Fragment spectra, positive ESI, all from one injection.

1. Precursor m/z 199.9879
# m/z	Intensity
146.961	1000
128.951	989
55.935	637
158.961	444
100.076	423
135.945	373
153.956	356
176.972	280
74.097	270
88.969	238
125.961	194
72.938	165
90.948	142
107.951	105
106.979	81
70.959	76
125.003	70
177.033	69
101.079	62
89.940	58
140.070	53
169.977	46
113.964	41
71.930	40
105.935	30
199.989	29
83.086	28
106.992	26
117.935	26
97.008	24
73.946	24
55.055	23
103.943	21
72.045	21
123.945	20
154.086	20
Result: Reads as inorganic or metal-containing ion. Eluted at 4.9 min.

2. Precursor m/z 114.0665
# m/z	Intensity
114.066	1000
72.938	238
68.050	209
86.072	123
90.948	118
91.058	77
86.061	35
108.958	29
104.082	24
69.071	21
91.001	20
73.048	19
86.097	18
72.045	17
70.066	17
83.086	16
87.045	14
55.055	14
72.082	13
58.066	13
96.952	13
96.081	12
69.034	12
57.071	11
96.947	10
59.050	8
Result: Best ion formula, uncertain: C4H8N3O+. Eluted at 4.9 min.

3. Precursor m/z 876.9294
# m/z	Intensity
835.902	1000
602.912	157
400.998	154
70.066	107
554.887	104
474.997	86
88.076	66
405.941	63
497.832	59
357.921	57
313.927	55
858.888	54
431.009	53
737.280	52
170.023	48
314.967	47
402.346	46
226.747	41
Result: By mass alone: 88.076 C4H10NO+, 70.066 C4H8N+. No formula scored well. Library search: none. Eluted at 4.9 min.

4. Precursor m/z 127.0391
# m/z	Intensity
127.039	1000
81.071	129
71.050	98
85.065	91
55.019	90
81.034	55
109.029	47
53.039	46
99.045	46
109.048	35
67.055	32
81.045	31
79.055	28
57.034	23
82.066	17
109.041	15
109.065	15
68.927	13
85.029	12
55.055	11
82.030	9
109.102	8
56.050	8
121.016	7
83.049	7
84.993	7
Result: The ion is C6H7O3+. Eluted at 4.9 min.
Annotated peaks: 53.039 C4H5+; 55.019 C3H3O+; 55.055 C4H7+; 57.034 C3H5O+; 71.050 C4H7O+; 81.034 C5H5O+; 83.049 C5H7O+; 84.993 C3HO3+; 85.029 C4H5O2+; 99.045 C5H7O2+; 109.029 C6H5O2+; 127.039 C6H7O3+ precursor

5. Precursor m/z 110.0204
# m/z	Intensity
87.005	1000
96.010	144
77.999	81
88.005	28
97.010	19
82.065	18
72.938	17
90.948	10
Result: Probably not a sample metabolite as such: magnesium adduct ion, MgC2H4N3O+. Eluted at 5.0 min.

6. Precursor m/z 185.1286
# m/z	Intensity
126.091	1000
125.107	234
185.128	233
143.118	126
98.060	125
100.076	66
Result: [M+H]+ of C9H16N2O2; a weak lead is N-[3-(2-oxopyrrolidin-1-yl)propyl]acetamide, CC(=O)NCCCN1CCCC1=O or something close to it. Class: Pyrrolidines. Eluted at 5.0 min.
Annotated peaks: 98.060 C5H8NO+; 100.076 C5H10NO+; 125.107 C7H13N2+; 126.091 C7H12NO+; 143.118 C7H15N2O+; 185.128 C9H17N2O2+ precursor
Candidates for C9H16N2O2 [M+H]+, with the chance of each: N-[3-(2-oxopyrrolidin-1-yl)propyl]acetamide, CC(=O)NCCCN1CCCC1=O 0.45; something else 0.55

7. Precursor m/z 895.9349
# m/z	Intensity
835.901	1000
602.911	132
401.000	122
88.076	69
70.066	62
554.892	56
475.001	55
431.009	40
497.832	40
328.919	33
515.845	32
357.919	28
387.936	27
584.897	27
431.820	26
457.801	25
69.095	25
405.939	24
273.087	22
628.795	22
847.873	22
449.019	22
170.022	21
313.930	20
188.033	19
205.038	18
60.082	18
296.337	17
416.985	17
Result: By mass alone: 88.076 C4H10NO+, 70.066 C4H8N+. No formula scored well. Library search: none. Eluted at 4.9 min.

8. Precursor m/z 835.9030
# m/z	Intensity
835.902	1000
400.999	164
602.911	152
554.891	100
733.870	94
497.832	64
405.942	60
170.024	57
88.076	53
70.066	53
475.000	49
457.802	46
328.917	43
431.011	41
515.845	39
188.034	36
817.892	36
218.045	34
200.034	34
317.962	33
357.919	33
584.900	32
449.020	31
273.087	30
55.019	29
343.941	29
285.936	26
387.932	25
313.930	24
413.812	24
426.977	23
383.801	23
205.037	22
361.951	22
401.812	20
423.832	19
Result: By mass alone: 88.076 C4H10NO+, 70.066 C4H8N+. Commonly read as 70.066 (proline immonium), though other structures fit. No formula scored well. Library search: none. Eluted at 5.0 min.

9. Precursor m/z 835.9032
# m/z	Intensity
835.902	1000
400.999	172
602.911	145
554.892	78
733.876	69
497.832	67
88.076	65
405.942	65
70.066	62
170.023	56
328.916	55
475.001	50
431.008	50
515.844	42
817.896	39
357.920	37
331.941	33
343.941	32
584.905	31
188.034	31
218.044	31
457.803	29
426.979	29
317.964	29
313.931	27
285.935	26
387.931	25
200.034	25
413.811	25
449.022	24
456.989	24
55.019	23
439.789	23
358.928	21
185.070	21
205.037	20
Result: Precursor loses H2O to 817.896. By mass alone: 88.076 C4H10NO+, 70.066 C4H8N+. Commonly read as 70.066 (proline immonium), though other structures fit. No formula scored well. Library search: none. Eluted at 4.8 min.

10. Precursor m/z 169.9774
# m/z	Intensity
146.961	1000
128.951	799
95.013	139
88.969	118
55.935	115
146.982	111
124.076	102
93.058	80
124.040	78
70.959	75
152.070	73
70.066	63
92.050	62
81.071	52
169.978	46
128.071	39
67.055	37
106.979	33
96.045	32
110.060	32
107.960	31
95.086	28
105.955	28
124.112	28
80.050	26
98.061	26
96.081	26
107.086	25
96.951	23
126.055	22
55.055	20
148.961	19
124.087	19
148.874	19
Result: Probably not a sample metabolite as such: iron adduct ion, FeC4H6N2O2+. Eluted at 4.9 min.

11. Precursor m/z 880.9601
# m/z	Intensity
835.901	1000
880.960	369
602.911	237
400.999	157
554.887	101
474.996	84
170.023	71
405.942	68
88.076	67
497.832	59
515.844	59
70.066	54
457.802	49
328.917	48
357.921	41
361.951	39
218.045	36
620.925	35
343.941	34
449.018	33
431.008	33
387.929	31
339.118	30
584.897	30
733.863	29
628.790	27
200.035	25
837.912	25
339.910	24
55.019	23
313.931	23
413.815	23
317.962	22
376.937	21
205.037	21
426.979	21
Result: By mass alone: 88.076 C4H10NO+, 70.066 C4H8N+. No formula scored well. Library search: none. Eluted at 4.8 min.

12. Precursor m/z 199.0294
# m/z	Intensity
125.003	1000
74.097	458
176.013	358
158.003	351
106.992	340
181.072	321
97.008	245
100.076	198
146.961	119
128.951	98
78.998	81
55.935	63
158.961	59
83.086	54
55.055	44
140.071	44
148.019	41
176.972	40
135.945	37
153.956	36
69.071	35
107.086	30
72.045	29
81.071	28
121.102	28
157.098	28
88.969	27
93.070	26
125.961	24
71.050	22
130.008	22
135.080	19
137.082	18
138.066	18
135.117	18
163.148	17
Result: No formula scored well. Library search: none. Eluted at 4.9 min.

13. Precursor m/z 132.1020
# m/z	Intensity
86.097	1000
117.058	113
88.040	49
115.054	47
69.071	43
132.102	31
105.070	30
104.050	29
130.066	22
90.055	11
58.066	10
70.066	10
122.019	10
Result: [M+H]+ of C6H13NO2; a weak lead is Isoleucine, CCC(C)C(N)C(=O)O or something close to it. Class: Carboxylic acids and derivatives. Eluted at 5.1 min.
Annotated peaks: 69.071 C5H9+; 86.097 C5H12N+; 88.040 C3H6NO2+; 132.102 C6H14NO2+ precursor
Candidates for C6H13NO2 [M+H]+, with the chance of each: Isoleucine, CCC(C)C(N)C(=O)O 0.64; Leucine, CC(C)CC(N)C(=O)O 0.05; something else 0.31

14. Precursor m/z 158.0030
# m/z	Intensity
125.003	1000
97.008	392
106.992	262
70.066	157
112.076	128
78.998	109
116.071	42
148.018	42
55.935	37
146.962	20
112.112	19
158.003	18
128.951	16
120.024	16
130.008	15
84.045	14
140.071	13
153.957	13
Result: No formula scored well. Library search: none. Eluted at 5.0 min.

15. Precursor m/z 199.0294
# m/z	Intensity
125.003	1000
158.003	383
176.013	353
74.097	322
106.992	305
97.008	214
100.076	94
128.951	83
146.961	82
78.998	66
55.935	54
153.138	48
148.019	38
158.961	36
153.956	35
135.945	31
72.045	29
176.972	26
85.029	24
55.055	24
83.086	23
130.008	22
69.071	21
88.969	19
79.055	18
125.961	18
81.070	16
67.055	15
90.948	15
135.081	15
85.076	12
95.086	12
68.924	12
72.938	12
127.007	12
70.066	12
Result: No formula scored well. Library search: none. Eluted at 5.0 min.

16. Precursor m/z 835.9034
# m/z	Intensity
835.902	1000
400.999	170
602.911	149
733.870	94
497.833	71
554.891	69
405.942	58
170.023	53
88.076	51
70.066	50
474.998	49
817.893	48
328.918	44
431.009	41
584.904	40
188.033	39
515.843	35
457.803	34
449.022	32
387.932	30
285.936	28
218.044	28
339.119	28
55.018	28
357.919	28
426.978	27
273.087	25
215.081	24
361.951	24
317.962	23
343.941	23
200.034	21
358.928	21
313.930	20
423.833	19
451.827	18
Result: By mass alone: 88.076 C4H10NO+, 70.066 C4H8N+, 55.018 C3H3O+. Commonly read as 70.066 (proline immonium), though other structures fit. No formula scored well. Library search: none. Eluted at 4.9 min.

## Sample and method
Species: Homo sapiens
Study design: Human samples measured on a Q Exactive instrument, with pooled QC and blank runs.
Sample metadata: method: Q Exactive
Study: data grenoble-08-06-2020-blabla
Tags: chu
Accession: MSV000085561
